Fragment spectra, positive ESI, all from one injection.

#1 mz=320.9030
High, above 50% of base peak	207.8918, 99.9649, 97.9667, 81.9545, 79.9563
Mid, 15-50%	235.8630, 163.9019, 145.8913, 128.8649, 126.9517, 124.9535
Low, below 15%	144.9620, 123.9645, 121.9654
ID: Likely inorganic or metal-containing ion. Confidence 0.80. RT = 4.4 min

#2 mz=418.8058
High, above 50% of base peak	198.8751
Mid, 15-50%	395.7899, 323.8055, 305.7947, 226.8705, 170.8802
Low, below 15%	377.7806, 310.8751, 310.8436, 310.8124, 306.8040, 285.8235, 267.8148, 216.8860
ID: Likely inorganic or metal-containing ion. Confidence 0.80. RT = 4.6 min

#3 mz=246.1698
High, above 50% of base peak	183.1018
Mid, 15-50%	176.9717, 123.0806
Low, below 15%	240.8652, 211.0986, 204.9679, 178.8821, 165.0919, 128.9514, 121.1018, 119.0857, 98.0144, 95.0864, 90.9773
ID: Ion C12H24NO4+, likely [M+NH4]+ of C12H20O4; structure open. Confidence 0.87. RT = 4.2 min.
Peaks:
- 183.1018 = C10H15O3+ (loss of C2H9NO)
- 165.0919 = C10H13O2+ (loss of C2H11NO2)
- 123.0806 = C8H11O+
- 121.1018 = C9H13+
- 119.0857 = C9H11+
- 95.0864 = C7H11+

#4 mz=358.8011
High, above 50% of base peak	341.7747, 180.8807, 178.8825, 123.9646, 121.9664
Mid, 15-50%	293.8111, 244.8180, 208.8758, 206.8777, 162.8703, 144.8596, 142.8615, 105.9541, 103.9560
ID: Likely inorganic or metal-containing ion. Confidence 0.80. RT = 4.7 min

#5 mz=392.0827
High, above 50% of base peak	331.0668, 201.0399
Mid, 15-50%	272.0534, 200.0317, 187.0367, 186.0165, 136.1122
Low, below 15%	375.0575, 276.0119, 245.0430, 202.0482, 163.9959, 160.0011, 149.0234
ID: Ion formula probably C16H12F6N3O2+. Confidence 0.66. RT = 4.2 min.
Peaks:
- 375.0575 = C16H9F6N2O2+ (loss of NH3)
- 331.0668 = C15H9F6N2+ (loss of CH3NO2)
- 202.0482 = C9H7F3NO+
- 186.0165 = C8H3F3NO+
- 163.9959 = C5HF3NO2+
- 160.0011 = C6HF3NO+

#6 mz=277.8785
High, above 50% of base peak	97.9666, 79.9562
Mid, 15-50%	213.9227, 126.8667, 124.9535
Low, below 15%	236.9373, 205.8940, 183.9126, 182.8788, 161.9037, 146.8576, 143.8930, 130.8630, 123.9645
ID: Likely inorganic or metal-containing ion. Confidence 0.80. RT = 4.6 min

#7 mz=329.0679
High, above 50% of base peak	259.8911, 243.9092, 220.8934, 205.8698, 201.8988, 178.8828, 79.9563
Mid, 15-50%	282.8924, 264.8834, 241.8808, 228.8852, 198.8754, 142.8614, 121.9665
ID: Likely inorganic or metal-containing ion. Confidence 0.80. RT = 4.2 min

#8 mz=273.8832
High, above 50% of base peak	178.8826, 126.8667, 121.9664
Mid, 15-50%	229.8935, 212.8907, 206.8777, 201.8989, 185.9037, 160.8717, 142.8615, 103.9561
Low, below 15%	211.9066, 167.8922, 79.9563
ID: Likely inorganic or metal-containing ion. Confidence 0.80. RT = 4.3 min

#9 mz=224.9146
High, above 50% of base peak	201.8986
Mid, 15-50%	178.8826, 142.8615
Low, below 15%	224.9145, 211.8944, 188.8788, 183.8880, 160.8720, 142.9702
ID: Likely inorganic or metal-containing ion. Confidence 0.80. RT = 4.7 min

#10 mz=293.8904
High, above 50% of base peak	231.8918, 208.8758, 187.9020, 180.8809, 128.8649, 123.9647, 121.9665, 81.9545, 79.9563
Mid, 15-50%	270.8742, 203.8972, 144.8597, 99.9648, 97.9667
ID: Likely inorganic or metal-containing ion. Confidence 0.80. RT = 4.3 min

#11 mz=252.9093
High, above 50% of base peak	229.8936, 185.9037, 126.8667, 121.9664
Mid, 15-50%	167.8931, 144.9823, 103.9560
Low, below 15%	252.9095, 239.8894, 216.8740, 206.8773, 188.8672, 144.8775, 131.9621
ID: Likely inorganic or metal-containing ion. Confidence 0.80. RT = 4.3 min

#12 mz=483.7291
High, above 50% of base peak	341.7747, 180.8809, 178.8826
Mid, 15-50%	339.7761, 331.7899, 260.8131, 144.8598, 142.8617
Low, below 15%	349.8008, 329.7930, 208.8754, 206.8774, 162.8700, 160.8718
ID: Likely inorganic or metal-containing ion. Confidence 0.80. RT = 4.8 min

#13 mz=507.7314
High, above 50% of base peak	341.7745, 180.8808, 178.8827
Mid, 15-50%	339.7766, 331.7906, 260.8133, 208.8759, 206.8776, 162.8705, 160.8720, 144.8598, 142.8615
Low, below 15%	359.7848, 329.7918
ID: Likely inorganic or metal-containing ion. Confidence 0.80. RT = 4.6 min

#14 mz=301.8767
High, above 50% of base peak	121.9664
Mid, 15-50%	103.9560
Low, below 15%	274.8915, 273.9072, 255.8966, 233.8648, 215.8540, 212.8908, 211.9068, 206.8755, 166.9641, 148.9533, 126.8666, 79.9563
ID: Likely inorganic or metal-containing ion. Confidence 0.80. RT = 4.4 min

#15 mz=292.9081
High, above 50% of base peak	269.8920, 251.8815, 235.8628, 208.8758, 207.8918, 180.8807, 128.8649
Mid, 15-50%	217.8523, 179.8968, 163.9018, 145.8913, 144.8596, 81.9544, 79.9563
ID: Likely inorganic or metal-containing ion. Confidence 0.80. RT = 4.1 min

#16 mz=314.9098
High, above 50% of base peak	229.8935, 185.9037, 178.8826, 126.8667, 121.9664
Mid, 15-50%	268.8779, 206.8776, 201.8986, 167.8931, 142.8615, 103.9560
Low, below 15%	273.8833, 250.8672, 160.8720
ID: Likely inorganic or metal-containing ion. Confidence 0.80. RT = 4.3 min

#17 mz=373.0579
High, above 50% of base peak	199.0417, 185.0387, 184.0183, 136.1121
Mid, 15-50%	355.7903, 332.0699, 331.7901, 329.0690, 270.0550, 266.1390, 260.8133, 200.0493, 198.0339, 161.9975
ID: Precursor loses CO2 to 329.0690. RT = 4.1 min

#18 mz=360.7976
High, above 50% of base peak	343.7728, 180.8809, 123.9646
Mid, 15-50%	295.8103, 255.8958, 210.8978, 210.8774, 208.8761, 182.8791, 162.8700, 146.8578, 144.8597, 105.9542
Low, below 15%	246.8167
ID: Likely inorganic or metal-containing ion. Confidence 0.80. RT = 4.8 min

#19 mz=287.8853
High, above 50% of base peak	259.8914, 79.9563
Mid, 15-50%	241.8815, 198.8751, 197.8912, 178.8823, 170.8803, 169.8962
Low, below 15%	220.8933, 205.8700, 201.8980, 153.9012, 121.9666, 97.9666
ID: Likely inorganic or metal-containing ion. Confidence 0.80. RT = 4.7 min

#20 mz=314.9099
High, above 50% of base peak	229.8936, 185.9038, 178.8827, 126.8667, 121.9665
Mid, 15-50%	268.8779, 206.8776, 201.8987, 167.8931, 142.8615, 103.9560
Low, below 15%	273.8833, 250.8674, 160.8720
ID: Likely inorganic or metal-containing ion. Confidence 0.80. RT = 4.8 min

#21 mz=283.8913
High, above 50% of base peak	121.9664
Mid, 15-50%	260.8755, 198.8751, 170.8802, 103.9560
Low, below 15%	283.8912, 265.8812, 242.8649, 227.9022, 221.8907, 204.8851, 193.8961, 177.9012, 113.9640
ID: Likely inorganic or metal-containing ion. Confidence 0.80. RT = 4.7 min

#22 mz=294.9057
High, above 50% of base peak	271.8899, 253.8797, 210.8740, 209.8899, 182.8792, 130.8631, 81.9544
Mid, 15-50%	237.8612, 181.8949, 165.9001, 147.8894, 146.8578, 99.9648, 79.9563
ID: Likely inorganic or metal-containing ion. Confidence 0.80. RT = 4.8 min

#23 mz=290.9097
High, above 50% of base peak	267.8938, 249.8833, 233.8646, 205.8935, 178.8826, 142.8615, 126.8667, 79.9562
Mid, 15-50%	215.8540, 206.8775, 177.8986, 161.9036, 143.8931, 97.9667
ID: Likely inorganic or metal-containing ion. Confidence 0.80. RT = 4.1 min

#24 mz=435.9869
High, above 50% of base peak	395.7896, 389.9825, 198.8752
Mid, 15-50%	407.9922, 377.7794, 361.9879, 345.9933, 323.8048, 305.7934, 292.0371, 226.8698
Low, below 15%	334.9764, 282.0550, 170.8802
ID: Likely inorganic or metal-containing ion. Confidence 0.80. RT = 4.1 min

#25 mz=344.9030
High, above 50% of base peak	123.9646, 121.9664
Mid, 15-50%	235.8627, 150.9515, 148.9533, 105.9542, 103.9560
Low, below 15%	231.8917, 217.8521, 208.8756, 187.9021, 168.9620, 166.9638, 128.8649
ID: Likely inorganic or metal-containing ion. Confidence 0.80. RT = 4.5 min

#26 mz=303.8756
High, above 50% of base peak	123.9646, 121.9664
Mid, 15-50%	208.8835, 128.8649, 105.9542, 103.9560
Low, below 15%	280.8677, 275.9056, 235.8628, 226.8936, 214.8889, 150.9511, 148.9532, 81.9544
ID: Likely inorganic or metal-containing ion. Confidence 0.80. RT = 4.5 min

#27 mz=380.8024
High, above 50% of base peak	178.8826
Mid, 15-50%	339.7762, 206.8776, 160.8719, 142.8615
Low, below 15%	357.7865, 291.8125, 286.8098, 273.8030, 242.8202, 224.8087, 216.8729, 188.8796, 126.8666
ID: Likely inorganic or metal-containing ion. Confidence 0.80. RT = 4.2 min

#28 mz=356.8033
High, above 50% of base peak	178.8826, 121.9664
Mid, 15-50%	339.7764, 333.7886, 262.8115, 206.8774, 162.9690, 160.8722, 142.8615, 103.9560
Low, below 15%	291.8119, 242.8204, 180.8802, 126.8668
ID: Likely inorganic or metal-containing ion. Confidence 0.80. RT = 4.4 min

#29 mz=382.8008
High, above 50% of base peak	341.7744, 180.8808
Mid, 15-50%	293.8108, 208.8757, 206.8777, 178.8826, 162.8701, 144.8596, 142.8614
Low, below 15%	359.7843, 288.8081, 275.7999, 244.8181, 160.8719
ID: Likely inorganic or metal-containing ion. Confidence 0.80. RT = 4.7 min

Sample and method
Instrument: Q Exactive
Material: domoic acid standard
Run type: standard
Dataset: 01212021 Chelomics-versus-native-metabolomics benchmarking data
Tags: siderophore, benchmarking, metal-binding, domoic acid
